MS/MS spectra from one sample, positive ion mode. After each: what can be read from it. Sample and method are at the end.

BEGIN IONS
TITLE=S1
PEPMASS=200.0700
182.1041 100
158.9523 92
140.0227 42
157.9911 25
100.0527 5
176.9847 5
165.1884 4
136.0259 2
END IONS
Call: Tentative composition C12H10NO2+. A better scan would help confirm this. Much of the strong signal is not assigned to this ion. It comes off at 1.0 min.

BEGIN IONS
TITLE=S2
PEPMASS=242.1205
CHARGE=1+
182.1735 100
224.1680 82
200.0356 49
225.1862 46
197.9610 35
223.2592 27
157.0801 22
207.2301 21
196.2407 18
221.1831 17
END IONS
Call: Tentative composition C12H20NO2S+. A better scan would help confirm this. Much of the strong signal is not assigned to this ion. It comes off at 1.5 min.

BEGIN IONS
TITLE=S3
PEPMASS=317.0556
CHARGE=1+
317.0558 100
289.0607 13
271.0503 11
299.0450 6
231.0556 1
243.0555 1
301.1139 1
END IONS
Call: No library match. Ranked ion formulas (unconfirmed): C13H14N2NaO4S+ 0.53. Top candidate: [M+Na]+ of C13H14N2O4S. Assuming C13H14N2NaO4S+: main product ions: 299.0450 C13H12N2NaO3S+, 289.0607 C12H14N2NaO3S+, 271.0503 C12H12N2NaO2S+, 243.0555 C11H12N2NaOS+, 231.0556 C10H12N2NaOS+. Losses from the precursor: H2O to 299.0450, CO to 289.0607, CH2O2 to 271.0503. It comes off at 2.2 min.

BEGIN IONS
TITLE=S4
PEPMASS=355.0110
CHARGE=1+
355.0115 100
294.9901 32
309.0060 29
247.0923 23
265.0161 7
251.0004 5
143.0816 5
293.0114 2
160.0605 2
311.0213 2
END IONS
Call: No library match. No formula scored well. Losses from the precursor: CH2O2 to 309.0060, C2H4O2 to 294.9901. Low-mass fragments fit 143.0816 C6H11N2O2+. It comes off at 2.3 min.

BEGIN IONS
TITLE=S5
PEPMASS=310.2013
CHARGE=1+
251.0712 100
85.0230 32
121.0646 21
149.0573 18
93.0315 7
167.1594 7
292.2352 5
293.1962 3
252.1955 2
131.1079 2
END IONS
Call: Tentative composition C17H28NO4+. A better scan would help confirm this. Much of the strong signal is not assigned to this ion. It comes off at 2.8 min.

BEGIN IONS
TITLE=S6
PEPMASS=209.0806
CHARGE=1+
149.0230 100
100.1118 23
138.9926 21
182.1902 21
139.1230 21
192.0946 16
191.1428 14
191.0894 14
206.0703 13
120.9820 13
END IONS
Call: Tentative composition C11H13O4+. It comes off at 3.3 min.

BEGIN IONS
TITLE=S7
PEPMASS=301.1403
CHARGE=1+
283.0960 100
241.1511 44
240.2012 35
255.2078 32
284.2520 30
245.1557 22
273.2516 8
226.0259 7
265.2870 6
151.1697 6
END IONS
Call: Composition C16H22NaO4+; not identified further. This ion alone may not settle the call. It comes off at 4.2 min.

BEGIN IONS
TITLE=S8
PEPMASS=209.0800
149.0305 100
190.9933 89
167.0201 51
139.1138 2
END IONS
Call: Tentative composition C11H13O4+. Much of the strong signal is not assigned to this ion. It comes off at 5.1 min.

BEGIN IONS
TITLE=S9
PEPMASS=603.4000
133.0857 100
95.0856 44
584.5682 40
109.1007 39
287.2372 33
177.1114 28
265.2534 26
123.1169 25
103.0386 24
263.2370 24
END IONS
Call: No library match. No formula scored well. Low-mass fragments fit 133.0857 C6H13O3+, 123.1169 C9H15+, 109.1007 C8H13+, 103.0386 C4H7O3+, 95.0856 C7H11+. It comes off at 5.2 min.

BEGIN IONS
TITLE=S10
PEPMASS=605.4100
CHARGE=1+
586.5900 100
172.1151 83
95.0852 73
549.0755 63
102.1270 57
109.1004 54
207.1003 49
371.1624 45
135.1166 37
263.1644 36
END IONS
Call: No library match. No formula scored well. Low-mass fragments fit 135.1166 C10H15+, 109.1004 C8H13+, 102.1270 C6H16N+, 95.0852 C7H11+. It comes off at 5.4 min.

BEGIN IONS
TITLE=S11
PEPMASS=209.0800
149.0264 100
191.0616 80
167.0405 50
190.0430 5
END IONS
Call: Composition C11H13O4+; not identified further. A better scan would help confirm this. Much of the strong signal is not assigned to this ion. It comes off at 5.5 min.

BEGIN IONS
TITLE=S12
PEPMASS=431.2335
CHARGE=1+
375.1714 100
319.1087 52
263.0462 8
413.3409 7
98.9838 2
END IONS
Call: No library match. Ranked ion formulas (unconfirmed): C25H36O4P+ 0.23. Losses from the precursor: C4H8 to 375.1714. It comes off at 5.6 min.

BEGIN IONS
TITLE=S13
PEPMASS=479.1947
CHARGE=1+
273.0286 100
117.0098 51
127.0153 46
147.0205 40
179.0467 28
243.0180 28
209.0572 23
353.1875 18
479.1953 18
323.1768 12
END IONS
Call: Ion C21H37O8P2+, likely [M+H]+ of C21H36O8P2; structure open. It comes off at 6.5 min.
Assigned peaks: m/z 479.1953 C21H37O8P2+ precursor | m/z 353.1875 C19H30O4P+ | m/z 323.1768 C18H28O3P+ | m/z 273.0286 C7H15O7P2+ | m/z 243.0180 C6H13O6P2+ | m/z 209.0572 C7H14O5P+ | m/z 179.0467 C6H12O4P+ | m/z 147.0205 C5H8O3P+ | m/z 127.0153 C2H8O4P+
Chance of each structure for C21H36O8P2 [M+H]+: 0.13 COP(=O)(OC)OCC1(CO)COP(Oc2ccc(C(C)(C)C)cc2C(C)(C)C)OC1 (in silico) | 0.87 something else

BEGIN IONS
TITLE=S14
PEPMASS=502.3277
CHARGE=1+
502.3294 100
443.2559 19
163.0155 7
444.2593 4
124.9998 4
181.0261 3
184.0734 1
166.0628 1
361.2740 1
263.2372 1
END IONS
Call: Tentative composition C26H49NO6P+. It comes off at 6.7 min.
Assigned peaks: m/z 502.3294 C26H49NO6P+ precursor | m/z 443.2559 C23H40O6P+ (C3H9N lost) | m/z 361.2740 C23H37O3+ | m/z 184.0734 C5H15NO4P+ | m/z 181.0261 C5H10O5P+ | m/z 166.0628 C5H13NO3P+ | m/z 163.0155 C5H8O4P+ | m/z 124.9998 C2H6O4P+

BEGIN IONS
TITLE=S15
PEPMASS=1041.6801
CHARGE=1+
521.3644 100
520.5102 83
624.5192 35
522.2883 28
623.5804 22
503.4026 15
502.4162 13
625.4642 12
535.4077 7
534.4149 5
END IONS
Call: Tentative composition C52H101N2O14P2+. The selected precursor is its M+2 isotope peak. It comes off at 6.8 min.

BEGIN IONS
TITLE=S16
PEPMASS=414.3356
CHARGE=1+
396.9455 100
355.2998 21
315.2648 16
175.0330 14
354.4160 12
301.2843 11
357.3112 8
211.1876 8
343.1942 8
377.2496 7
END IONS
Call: Tentative composition C27H44NO2+. It comes off at 7.4 min.

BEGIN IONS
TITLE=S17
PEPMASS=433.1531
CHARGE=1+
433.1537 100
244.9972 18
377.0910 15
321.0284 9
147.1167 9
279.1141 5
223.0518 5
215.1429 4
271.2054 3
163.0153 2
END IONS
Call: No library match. Ranked ion formulas (unconfirmed): C24H27NaO4P+ 0.08. Losses from the precursor: C4H8 to 377.0910. Low-mass fragments fit 147.1167 C11H15+. It comes off at 7.6 min.

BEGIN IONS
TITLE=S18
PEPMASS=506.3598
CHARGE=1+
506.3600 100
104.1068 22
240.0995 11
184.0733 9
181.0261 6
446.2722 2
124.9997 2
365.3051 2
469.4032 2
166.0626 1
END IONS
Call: Ion C26H53NO6P+, likely [M+H]+ of C26H52NO6P; structure open. Class: Glycerophospholipids. It comes off at 8.3 min.
Assigned peaks: m/z 506.3600 C26H53NO6P+ precursor | m/z 365.3051 C23H41O3+ | m/z 240.0995 C8H19NO5P+ | m/z 184.0733 C5H15NO4P+ | m/z 181.0261 C5H10O5P+ | m/z 166.0626 C5H13NO3P+ | m/z 124.9997 C2H6O4P+ | m/z 104.1068 C5H14NO+

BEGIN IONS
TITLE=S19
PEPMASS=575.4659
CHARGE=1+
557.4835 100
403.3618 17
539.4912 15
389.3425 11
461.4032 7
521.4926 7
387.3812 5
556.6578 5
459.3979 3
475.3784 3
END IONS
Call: Composition C36H63O5+; not identified further. A better scan would help confirm this. Much of the strong signal is not assigned to this ion. It comes off at 8.4 min.

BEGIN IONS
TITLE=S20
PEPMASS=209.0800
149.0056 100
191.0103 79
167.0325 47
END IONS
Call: Tentative composition C11H13O4+. A better scan would help confirm this. Much of the strong signal is not assigned to this ion. It comes off at 8.4 min.

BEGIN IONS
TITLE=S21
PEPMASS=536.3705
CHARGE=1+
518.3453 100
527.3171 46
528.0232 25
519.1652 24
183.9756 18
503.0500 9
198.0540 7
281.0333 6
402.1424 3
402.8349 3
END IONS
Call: Composition C27H55NO7P+; not identified further. A better scan would help confirm this. Much of the strong signal is not assigned to this ion. It comes off at 8.6 min.

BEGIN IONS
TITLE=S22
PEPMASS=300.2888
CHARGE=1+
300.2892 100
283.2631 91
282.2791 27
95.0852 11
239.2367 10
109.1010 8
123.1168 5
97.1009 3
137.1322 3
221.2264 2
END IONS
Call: [M+H]+ of C18H37NO2; probably Palmitoylethanolamide, CCCCCCCCCCCCCCCC(=O)NCCO or a near isomer. Class: Organonitrogen compounds. It comes off at 8.8 min.
Assigned peaks: m/z 300.2892 C18H38NO2+ precursor | m/z 283.2631 C18H35O2+ (NH3 lost) | m/z 282.2791 C18H36NO+ (H2O lost) | m/z 239.2367 C16H31O+ (C2H7NO lost) | m/z 123.1168 C9H15+ | m/z 109.1010 C8H13+ | m/z 95.0852 C7H11+
Chance of each structure for C18H37NO2 [M+H]+: 0.75 Palmitoylethanolamide, CCCCCCCCCCCCCCCC(=O)NCCO | 0.04 2-aminoethyl hexadecanoate, CCCCCCCCCCCCCCCC(=O)OCCN | 0.21 something else

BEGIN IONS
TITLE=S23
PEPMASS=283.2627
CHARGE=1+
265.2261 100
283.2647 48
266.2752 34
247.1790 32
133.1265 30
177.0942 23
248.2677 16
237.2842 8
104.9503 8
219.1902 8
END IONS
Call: Tentative composition C18H35O2+. A better scan would help confirm this. Much of the strong signal is not assigned to this ion. It comes off at 8.9 min.

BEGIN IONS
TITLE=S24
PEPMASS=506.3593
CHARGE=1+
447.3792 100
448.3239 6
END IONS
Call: Composition C26H53NO6P+; not identified further. A better scan would help confirm this. It comes off at 9.0 min.

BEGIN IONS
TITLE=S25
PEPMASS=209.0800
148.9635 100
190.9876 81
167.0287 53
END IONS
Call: Tentative composition C11H13O4+. A better scan would help confirm this. Much of the strong signal is not assigned to this ion. It comes off at 9.2 min.

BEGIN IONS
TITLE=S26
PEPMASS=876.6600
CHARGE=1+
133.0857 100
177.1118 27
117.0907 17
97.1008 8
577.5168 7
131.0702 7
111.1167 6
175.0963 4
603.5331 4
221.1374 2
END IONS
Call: Ion C44H94NO15+, likely [M+NH4]+ of C44H90O15; structure open. It comes off at 9.4 min.
Assigned peaks: m/z 177.1118 C8H17O4+ | m/z 175.0963 C8H15O4+ | m/z 133.0857 C6H13O3+ | m/z 131.0702 C6H11O3+ | m/z 117.0907 C6H13O2+ | m/z 111.1167 C8H15+ | m/z 97.1008 C7H13+
Chance of each structure for C44H90O15 [M+NH4]+: 0.48 CCCCCCCCCCCCCCCCOCCOCCOCCOCCOCCOCCOCCOCCOCCOCCOCCOCCOCCOCCO | 0.52 something else

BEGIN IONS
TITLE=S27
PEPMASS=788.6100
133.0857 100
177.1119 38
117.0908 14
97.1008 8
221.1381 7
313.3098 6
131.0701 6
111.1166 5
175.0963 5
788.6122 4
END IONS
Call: [M+NH4]+ of C40H82O13; a weak lead is CCCCCCCCCCCCCCCCOCCOCCOCCOCCOCCOCCOCCOCCOCCOCCOCCOCCO or something close to it. Class: Organooxygen compounds. It comes off at 9.6 min.
Assigned peaks: m/z 788.6122 C40H86NO13+ precursor | m/z 313.3098 C20H41O2+ | m/z 221.1381 C10H21O5+ | m/z 177.1119 C8H17O4+ | m/z 175.0963 C8H15O4+ | m/z 133.0857 C6H13O3+ | m/z 131.0701 C6H11O3+ | m/z 117.0908 C6H13O2+ | m/z 111.1166 C8H15+ | m/z 97.1008 C7H13+
Chance of each structure for C40H82O13 [M+NH4]+: 0.58 CCCCCCCCCCCCCCCCOCCOCCOCCOCCOCCOCCOCCOCCOCCOCCOCCOCCO | 0.04 CCCCCCCCC(CCCCCC)COCCOCCOCCOCCOCCOCCOCCOCCOCCOCCOCCOCCO | 0.38 something else

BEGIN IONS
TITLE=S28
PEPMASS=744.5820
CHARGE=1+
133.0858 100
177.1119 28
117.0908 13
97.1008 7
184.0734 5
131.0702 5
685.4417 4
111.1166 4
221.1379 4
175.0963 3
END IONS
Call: [M+NH4]+ of C38H78O12; a weak lead is CCCCCCCCCCCCCCCCOCCOCCOCCOCCOCCOCCOCCOCCOCCOCCOCCO or something close to it. It comes off at 9.8 min.
Assigned peaks: m/z 177.1119 C8H17O4+ | m/z 133.0858 C6H13O3+ | m/z 131.0702 C6H11O3+ | m/z 117.0908 C6H13O2+ | m/z 111.1166 C8H15+ | m/z 97.1008 C7H13+
Chance of each structure for C38H78O12 [M+NH4]+: 0.62 CCCCCCCCCCCCCCCCOCCOCCOCCOCCOCCOCCOCCOCCOCCOCCOCCO | 0.38 something else

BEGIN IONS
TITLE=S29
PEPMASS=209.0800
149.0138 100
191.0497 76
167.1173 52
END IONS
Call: Tentative composition C11H13O4+. Much of the strong signal is not assigned to this ion. It comes off at 10.2 min.

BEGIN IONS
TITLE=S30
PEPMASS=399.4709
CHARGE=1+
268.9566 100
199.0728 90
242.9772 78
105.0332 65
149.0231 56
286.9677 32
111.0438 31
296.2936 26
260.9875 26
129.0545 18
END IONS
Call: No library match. No formula scored well. Low-mass fragments fit 129.0545 C6H9O3+, 111.0438 C6H7O2+. It comes off at 10.3 min.

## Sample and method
Source: Homo sapiens
MS platform: LTQ Velos ETD
Study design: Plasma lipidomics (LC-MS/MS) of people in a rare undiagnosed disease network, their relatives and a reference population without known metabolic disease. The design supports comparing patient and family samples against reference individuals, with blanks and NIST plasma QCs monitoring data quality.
Sample: method: LC-MS/MS lipidomics positive mode; clinical group: undiagnosed disease network participant (proband or relative); material: blood plasma
Study: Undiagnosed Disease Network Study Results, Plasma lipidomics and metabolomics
